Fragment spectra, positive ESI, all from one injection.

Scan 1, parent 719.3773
372.187:23 371.184:100[C20H28NaO5+] 354.173:3 353.173:13[C20H26NaO4+] 338.109:3 337.104:12[C18H18NaO5+] 315.123:4
-> Ion formula probably C40H56NaO10+. Class: Prenol lipids. RT 399 s.

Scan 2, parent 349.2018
313.181:49[C20H25O3+ (2 H2O lost)] 295.171:39[C20H23O2+ (3 H2O lost)] 225.072:22 207.065:29[C11H11O4+] 201.127:100[C14H17O+] 195.068:32 177.055:19[C10H9O3+] 173.131:29 149.133:28[C11H17+] 113.060:32[C6H9O2+]
-> [M+H]+ of C20H28O5; best candidate, uncertain: Isocohumulone, CC(C)=CCC(=O)C1(O)C(O)=C(C(=O)C(C)C)C(=O)C1CC=C(C)C. RT 400 s.
Structure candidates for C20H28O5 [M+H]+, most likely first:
0.53 Isocohumulone, CC(C)=CCC(=O)C1(O)C(O)=C(C(=O)C(C)C)C(=O)C1CC=C(C)C
0.08 CC(C)=CCC12CC(C(C)(C)O)C(C(=O)C(C(=O)C(C)C)=C1O)C2=O
0.39 something else

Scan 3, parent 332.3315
332.331:11[C23H42N+ (precursor)] 212.237:25[C14H30N+] 150.062:3 149.061:38 120.089:8 119.086:100[C9H11+] 117.070:9[C9H9+] 105.034:8 91.055:6[C7H7+]
-> Likely dodecyl-[(4-ethylphenyl)methyl]-dimethylazanium, CCCCCCCCCCCC[N+](C)(C)Cc1ccc(CC)cc1 or a close isomer (C23H42N, [M]+). Class: Benzene and substituted derivatives. RT 438 s.
Structure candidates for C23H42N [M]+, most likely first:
0.75 dodecyl-[(4-ethylphenyl)methyl]-dimethylazanium, CCCCCCCCCCCC[N+](C)(C)Cc1ccc(CC)cc1
0.25 something else

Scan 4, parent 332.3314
332.331:9[C23H42N+ (precursor)] 213.240:4 212.238:23[C14H30N+] 150.064:3 149.060:39 120.090:7 119.086:100[C9H11+] 117.071:6[C9H9+] 105.034:8 91.055:6[C7H7+]
-> Likely dodecyl-[(4-ethylphenyl)methyl]-dimethylazanium, CCCCCCCCCCCC[N+](C)(C)Cc1ccc(CC)cc1 or a close isomer (C23H42N, [M]+). RT 439 s.
Structure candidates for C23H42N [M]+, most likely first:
0.75 dodecyl-[(4-ethylphenyl)methyl]-dimethylazanium, CCCCCCCCCCCC[N+](C)(C)Cc1ccc(CC)cc1
0.25 something else

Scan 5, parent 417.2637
415.306:6 293.138:4[C16H21O5+] 276.133:10 275.128:59[C16H19O4+] 233.079:11 220.070:17 219.103:22[C13H15O3+] 219.065:100[C12H11O4+] 195.030:15[C9H7O5+] 177.019:15[C9H5O4+]
-> C25H37O5+; most likely C25H36O5 as [M+H]+. No structure assigned. RT 441 s.

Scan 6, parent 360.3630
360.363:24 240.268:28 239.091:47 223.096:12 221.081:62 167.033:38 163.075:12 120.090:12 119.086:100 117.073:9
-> C25H46N+; most likely C25H46N as [M]+. No structure assigned. Some main peaks are unassigned, so the spectrum may be mixed. RT 477 s.

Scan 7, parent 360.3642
360.363:15[C25H46N+ (precursor)] 242.283:4 240.268:18[C16H34N+] 163.077:3 120.089:6 119.086:100[C9H11+] 117.069:4 91.055:4[C7H7+]
-> C25H46N+; most likely C25H46N as [M]+. No structure assigned. This scan alone may not settle the call. RT 485 s.
Structure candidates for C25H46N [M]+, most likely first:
0.23 (4-ethylphenyl)methyl-dimethyl-tetradecylazanium, CCCCCCCCCCCCCC[N+](C)(C)Cc1ccc(CC)cc1
0.77 something else

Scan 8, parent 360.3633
360.365:14[C25H46N+ (precursor)] 242.283:3 240.269:19[C16H34N+] 120.089:7 119.086:100[C9H11+] 91.056:6
-> [M]+ of C25H46N; a weak lead is (4-ethylphenyl)methyl-dimethyl-tetradecylazanium, CCCCCCCCCCCCCC[N+](C)(C)Cc1ccc(CC)cc1 or something close to it. RT 486 s.
Structure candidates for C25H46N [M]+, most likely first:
0.61 (4-ethylphenyl)methyl-dimethyl-tetradecylazanium, CCCCCCCCCCCCCC[N+](C)(C)Cc1ccc(CC)cc1
0.39 something else

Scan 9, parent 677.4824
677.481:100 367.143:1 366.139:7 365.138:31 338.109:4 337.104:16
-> Ion formula probably C34H70NaO11+. Another ion of the same compound would help confirm this. RT 504 s.

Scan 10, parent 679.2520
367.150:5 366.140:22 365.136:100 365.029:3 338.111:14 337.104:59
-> Tentative formulas, best first: C35H39N2O12+, score 0.18. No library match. RT 517 s.

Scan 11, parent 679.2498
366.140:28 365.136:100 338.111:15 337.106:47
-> Tentative formulas, best first: C33H40N2NaO12+, score 0.10. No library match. RT 572 s.

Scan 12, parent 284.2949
284.294:100[C18H38NO+ (precursor)] 266.284:20[C18H36N+ (H2O lost)] 210.886:6 152.057:4 84.081:5[C5H10N+]
-> C18H38NO+; most likely C18H37NO as [M+H]+. No structure assigned. RT 585 s.

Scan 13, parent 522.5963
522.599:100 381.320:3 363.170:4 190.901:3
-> Ion formula probably C36H76N+. This scan alone may not settle the call. RT 606 s.

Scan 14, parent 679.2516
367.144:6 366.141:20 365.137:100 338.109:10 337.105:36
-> Tentative formulas, best first: C35H39N2O12+, score 0.18. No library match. RT 655 s.

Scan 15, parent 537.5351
537.534:4[C34H69N2O2+ (precursor)] 300.311:5 299.306:22[C18H39N2O+] 283.283:21 282.280:100[C18H36NO+] 281.296:16[C18H37N2+]
-> [M+H]+ of C34H68N2O2; a weak lead is N-[2-(hexadecanoylamino)ethyl]hexadecanamide, CCCCCCCCCCCCCCCC(=O)NCCNC(=O)CCCCCCCCCCCCCCC or something close to it. RT 717 s.
Structure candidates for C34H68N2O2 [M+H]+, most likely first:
0.68 N-[2-(hexadecanoylamino)ethyl]hexadecanamide, CCCCCCCCCCCCCCCC(=O)NCCNC(=O)CCCCCCCCCCCCCCC
0.32 something else

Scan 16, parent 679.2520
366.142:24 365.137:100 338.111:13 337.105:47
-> Tentative formulas, best first: C36H43N2O7S2+, score 0.13; C35H39N2O12+, score 0.11. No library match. RT 718 s.

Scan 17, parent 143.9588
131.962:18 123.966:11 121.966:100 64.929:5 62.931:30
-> Likely inorganic or metal-containing ion. RT 744 s.

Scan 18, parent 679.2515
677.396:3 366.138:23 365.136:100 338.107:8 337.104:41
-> Tentative formulas, best first: C35H39N2O12+, score 0.23. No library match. RT 749 s.

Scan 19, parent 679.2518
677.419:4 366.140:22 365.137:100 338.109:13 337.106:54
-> Tentative formulas, best first: C38H40NaO10+, score 0.34; C27H43N4O14S+, score 0.10. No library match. RT 780 s.

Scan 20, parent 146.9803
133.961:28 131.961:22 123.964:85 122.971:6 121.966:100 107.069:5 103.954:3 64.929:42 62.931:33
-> Likely inorganic or metal-containing ion. RT 786 s.

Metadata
Source given for the study: food metagenome
Acquired on: maXis
Preparation in this study: Standard global foodomics ethanol extraction; C18 reversed-phase UHPLC; Bruker maXis Impact QTOF, positive polarity LC-MS/MS.
Extract: ethanol extraction
Material: Ballast Point Russian Imperial Stout-9.8% ABV
Beverage category: beer
Method: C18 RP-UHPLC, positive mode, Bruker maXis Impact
Dataset: GFOP beverage
Keywords: food, beverage
